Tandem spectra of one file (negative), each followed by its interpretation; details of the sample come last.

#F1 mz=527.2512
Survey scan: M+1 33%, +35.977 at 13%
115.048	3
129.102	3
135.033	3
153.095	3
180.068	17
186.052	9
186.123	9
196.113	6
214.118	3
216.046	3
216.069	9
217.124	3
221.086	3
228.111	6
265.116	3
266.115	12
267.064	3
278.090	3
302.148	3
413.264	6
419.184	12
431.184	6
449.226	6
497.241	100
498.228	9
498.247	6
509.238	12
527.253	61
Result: Neutral losses: H2O to 509.238, CH2O to 497.241. Formula: undetermined. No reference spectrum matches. Elutes at 3.7 min.

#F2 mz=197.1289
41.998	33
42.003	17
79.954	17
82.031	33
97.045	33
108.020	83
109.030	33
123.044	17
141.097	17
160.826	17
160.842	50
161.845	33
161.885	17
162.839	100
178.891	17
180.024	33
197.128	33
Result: Ion formula C10H17N2O2-; adduct and structure open. Possibly formed in the source. Some main peaks are unassigned, so the spectrum may be mixed. The spectrum may be mixed. Elutes at 3.7 min.

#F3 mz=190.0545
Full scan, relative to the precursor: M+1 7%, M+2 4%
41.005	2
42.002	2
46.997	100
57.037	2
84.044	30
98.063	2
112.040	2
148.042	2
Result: [M-H-H2O]- of C7H15NO4S; a weak lead is 3[N-Morpholino]propane sulfonic acid, O=S(=O)(O)CCCN1CCOCC1 or something close to it. Another ion of the same compound would help confirm this. Elutes at 3.7 min.
Peaks:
46.997: CH3S-

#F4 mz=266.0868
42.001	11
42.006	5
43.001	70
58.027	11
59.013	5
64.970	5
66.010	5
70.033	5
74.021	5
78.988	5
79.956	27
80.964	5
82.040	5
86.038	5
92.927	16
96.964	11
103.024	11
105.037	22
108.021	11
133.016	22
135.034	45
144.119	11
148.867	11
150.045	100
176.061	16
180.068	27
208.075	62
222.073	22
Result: Small ions: 82.040 C3H4N3-, 59.013 C2H3O2-. Formula: undetermined. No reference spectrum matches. Elutes at 3.7 min.

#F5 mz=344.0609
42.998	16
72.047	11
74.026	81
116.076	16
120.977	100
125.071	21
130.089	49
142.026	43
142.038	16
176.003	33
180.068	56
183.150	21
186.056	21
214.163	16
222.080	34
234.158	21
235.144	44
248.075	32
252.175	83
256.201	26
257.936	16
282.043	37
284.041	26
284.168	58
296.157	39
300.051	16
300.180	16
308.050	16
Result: Neutral losses: C2H4O2 to 284.041. Small ions: 74.026 C2H4NO2-, 72.047 C3H6NO-. Often a marker: 74.026 (glycinate); isomers are possible. Formula: undetermined. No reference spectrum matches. Elutes at 3.7 min.

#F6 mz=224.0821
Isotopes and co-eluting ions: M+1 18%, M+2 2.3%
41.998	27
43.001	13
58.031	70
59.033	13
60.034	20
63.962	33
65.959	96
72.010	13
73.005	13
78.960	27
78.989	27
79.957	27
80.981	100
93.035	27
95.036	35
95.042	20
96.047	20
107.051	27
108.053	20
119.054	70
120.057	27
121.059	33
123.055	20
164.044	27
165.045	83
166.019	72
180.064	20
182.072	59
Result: Neutral losses: C2H2O to 182.072. Small ions: 107.051 C7H7O-, 72.010 C2H2NO2-. Formula: undetermined. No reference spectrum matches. Elutes at 3.7 min.

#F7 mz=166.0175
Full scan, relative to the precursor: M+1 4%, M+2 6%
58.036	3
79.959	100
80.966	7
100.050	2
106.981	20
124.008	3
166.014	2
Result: Ion formula probably C4H8NO4S-. This spectrum alone may not be enough to confirm it. Elutes at 3.7 min.

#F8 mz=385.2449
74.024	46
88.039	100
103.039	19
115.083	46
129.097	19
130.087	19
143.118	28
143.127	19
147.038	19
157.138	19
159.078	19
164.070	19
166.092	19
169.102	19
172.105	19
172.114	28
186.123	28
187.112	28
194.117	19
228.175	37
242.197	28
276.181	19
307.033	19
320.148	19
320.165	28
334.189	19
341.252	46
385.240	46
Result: Small ions: 172.114 C12H14N-, 169.102 C13H13-, 103.039 C4H7O3-, 74.024 C2H4NO2-. Often a marker: 74.024 (glycinate); isomers are possible. Formula: undetermined. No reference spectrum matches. Elutes at 3.7 min.

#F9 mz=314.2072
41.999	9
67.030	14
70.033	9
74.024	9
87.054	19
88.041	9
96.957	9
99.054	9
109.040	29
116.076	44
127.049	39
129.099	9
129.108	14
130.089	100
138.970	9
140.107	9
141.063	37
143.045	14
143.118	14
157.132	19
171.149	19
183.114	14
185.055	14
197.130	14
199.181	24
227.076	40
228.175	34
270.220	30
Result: Ion formula probably C15H28N3O4-. A better scan would help confirm this. Some main peaks are unassigned, so the spectrum may be mixed. Elutes at 3.7 min.

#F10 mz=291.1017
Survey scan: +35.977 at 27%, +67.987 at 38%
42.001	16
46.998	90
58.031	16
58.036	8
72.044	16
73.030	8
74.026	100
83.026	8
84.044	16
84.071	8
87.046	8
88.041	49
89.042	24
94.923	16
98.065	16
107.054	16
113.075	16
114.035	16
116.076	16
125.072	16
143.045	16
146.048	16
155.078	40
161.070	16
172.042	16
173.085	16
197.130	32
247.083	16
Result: Small ions: 88.041 C3H6NO2-, 87.046 C4H7O2-, 83.026 C3H3N2O-, 74.026 C2H4NO2-, 73.030 C3H5O2-, 72.044 C3H6NO-. Often a marker: 74.026 (glycinate); isomers are possible. Formula: undetermined. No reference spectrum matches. Elutes at 3.7 min.

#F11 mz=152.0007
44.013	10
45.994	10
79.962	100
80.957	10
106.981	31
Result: Likely inorganic or metal-containing ion. Elutes at 3.7 min.

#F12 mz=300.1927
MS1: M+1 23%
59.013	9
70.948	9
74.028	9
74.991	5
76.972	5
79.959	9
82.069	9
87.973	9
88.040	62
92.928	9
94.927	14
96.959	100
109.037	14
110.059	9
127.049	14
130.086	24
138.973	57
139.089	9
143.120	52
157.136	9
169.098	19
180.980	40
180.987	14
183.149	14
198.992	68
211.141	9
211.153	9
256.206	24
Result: Ion formula probably C14H26N3O4-. This spectrum alone may not be enough to confirm it. Some main peaks are unassigned, so the spectrum may be mixed. Elutes at 3.7 min.

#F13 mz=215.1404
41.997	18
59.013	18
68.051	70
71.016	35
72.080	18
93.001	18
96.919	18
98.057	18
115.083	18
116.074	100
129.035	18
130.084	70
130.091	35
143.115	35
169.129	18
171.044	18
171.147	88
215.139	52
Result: Likely formula C10H20N2O3 ([M-H]-, ion C10H19N2O3-). Some main peaks are unassigned, so the spectrum may be mixed. Elutes at 3.7 min.

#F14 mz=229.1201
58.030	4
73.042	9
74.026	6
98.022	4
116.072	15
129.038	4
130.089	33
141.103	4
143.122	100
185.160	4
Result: Likely formula C10H18N2O4 ([M-H]-, ion C10H17N2O4-). Some main peaks are unassigned, so the spectrum may be mixed. Elutes at 3.7 min.

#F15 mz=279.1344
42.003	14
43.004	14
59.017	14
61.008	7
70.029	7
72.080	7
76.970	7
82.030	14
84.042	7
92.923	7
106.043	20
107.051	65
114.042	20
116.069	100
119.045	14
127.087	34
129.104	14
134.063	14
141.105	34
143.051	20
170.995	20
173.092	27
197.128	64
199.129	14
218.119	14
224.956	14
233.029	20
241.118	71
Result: Ion formula probably C14H19N2O4-. A better scan would help confirm this. Elutes at 3.7 min.

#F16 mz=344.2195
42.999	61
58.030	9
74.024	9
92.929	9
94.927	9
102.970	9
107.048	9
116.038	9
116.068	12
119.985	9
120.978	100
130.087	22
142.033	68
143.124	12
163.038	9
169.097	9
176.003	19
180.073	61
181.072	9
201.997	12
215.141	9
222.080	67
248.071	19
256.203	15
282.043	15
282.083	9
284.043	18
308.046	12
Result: Small ions: 74.024 C2H4NO2-, 58.030 C2H4NO-. Formula: undetermined. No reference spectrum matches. The spectrum may be mixed. Elutes at 3.7 min.

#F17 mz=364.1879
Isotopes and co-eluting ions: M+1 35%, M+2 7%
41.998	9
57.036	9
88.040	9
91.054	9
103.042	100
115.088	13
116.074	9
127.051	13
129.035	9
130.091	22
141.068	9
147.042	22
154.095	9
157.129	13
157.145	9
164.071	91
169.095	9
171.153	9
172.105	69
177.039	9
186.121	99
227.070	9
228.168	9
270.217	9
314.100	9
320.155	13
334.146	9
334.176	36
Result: Ion formula probably C18H26N3O5-. Elutes at 3.7 min.
Ranked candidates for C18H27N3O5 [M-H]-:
Leu-Ser-Phe, CC(C)CC(N)C(=O)NC(CO)C(=O)NC(Cc1ccccc1)C(=O)O, p=0.15
Ser-Ile-Phe, CCC(C)C(NC(=O)C(N)CO)C(=O)NC(Cc1ccccc1)C(=O)O, p=0.09
Ser-Leu-Phe, CC(C)CC(NC(=O)C(N)CO)C(=O)NC(Cc1ccccc1)C(=O)O, p=0.08
Ile-Ser-Phe, CCC(C)C(N)C(=O)NC(CO)C(=O)NC(Cc1ccccc1)C(=O)O, p=0.06
Val-Thr-Phe, CC(C)C(N)C(=O)NC(C(=O)NC(Cc1ccccc1)C(=O)O)C(C)O, p=0.05
none of these, p=0.57
Peaks:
334.176: C17H24N3O4- (CH2O lost)
164.071: C9H10NO2-
147.042: C4H7N2O4-
129.035: C9H5O-
127.051: C5H7N2O2-
115.088: C5H11N2O-
103.042: C7H5N-•
91.054: C7H7-
88.040: C3H6NO2-
41.998: CNO-

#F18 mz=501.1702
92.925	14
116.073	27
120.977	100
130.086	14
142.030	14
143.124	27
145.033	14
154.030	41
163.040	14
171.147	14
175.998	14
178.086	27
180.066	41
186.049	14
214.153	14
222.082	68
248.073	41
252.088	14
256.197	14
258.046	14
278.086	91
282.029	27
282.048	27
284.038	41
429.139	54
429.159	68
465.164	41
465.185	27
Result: Small ions: 116.073 C5H10NO2-. Formula candidates: C25H29N2O7S- (91% of fragment height). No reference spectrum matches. Elutes at 3.7 min.

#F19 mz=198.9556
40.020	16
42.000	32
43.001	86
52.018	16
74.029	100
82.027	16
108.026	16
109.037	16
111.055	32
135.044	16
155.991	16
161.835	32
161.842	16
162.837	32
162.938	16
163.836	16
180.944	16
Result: Neutral losses: H2O to 180.944. Formula: undetermined. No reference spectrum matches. Elutes at 3.7 min.

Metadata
Source: Homo sapiens
Acquired on: ABI Sciex 6600 TripleTOF
Study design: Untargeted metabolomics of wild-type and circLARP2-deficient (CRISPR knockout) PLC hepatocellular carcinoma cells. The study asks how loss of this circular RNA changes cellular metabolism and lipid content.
Sample metadata: material: Cultured cells; genotype: wild type; strain: PLC/PRF/5 (PLC) hepatocellular carcinoma cell line; chromatography: HILIC; ACQUITY UPLC BEH Amide (100 x 2.1mm,1.7um)
Title: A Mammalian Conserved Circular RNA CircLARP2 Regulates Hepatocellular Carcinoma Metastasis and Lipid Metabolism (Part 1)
